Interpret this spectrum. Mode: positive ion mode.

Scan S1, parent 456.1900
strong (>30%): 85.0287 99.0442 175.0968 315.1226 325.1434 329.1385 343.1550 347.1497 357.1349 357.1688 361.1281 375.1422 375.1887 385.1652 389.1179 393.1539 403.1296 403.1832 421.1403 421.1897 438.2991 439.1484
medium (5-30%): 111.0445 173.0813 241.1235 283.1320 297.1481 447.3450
Low-mass fragments fit 173.0813 C8H13O4+, 111.0445 C6H7O2+, 99.0442 C5H7O2+, 85.0287 C4H5O2+. Retention time: 5.2 min.

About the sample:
Source given for the study: environmental samples
Mass spectrometer: Q Exactive
Material: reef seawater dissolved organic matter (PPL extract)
Extract: solid-phase extraction (PPL)
Setting: coral reef, Moorea
Project: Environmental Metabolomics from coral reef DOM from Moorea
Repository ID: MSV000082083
